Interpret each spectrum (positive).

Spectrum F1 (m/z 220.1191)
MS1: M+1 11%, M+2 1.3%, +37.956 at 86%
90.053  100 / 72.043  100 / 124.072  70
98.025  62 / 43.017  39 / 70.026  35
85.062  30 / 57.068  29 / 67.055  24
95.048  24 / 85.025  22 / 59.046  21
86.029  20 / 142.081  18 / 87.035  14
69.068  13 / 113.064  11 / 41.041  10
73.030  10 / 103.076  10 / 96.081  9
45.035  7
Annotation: Composition C9H18NO5+; not identified further. This scan alone may not settle the call. tR 270 s.

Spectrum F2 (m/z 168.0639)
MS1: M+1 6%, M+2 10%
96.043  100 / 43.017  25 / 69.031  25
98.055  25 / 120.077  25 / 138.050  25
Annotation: Composition C8H10NO3+; not identified further. This scan alone may not settle the call. Some main peaks are unassigned, so the spectrum may be mixed. tR 271 s.

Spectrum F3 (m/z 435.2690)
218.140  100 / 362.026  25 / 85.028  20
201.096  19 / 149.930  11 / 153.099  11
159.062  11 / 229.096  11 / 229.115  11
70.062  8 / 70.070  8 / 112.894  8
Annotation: Composition C20H39N2O8+; not identified further. This scan alone may not settle the call. Estimated probability 0.96. The spectrum may be mixed. tR 272 s.
Peak assignments: 229.096: C13H13N2O2+; 218.140: C10H20NO4+; 85.028: C4H5O2+

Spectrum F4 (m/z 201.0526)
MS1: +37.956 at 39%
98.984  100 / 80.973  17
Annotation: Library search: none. Ranked ion formulas (unconfirmed): C5H14O6P+ (score 0.32, explains 75%). tR 272 s.

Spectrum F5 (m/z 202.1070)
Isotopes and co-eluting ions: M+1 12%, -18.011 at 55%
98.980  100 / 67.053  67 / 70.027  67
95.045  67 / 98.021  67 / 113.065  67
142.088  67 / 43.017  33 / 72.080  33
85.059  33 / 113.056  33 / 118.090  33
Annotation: Composition C9H16NO4+; not identified further. This scan alone may not settle the call. Some main peaks are unassigned, so the spectrum may be mixed. tR 272 s.

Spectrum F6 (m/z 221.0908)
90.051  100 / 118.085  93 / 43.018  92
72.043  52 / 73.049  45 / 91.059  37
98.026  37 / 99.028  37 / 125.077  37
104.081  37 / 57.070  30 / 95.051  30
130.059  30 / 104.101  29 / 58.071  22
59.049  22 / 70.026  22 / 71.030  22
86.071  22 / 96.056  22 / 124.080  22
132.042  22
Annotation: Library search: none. Formula: undetermined. Fragments with one fitting formula: 104.081 C3H10N3O+, 59.049 C3H7O+, 57.070 C4H9+, 43.018 C2H3O+. The spectrum may be mixed. tR 272 s.

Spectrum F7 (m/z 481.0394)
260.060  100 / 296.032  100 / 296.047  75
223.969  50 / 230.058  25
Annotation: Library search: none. Ranked ion formulas (unconfirmed): C15H19N2O12P2+ (score 0.08, explains 100%). tR 272 s.

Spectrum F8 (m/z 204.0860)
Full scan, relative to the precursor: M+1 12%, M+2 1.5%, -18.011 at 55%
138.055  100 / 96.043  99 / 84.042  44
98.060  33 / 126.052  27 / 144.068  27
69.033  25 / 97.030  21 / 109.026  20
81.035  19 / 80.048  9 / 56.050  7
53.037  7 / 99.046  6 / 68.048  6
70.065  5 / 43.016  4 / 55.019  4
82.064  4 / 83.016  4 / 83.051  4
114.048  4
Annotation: Composition C8H14NO5+; not identified further. This ion alone may not settle the call. tR 273 s.

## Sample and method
Organism: Homo sapiens
Mass spectrometer: ABI Sciex 6600 TripleTOF
Strain: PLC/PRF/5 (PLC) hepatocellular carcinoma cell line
Genotype: circLARP2 knockout
Material: Cultured cells
Run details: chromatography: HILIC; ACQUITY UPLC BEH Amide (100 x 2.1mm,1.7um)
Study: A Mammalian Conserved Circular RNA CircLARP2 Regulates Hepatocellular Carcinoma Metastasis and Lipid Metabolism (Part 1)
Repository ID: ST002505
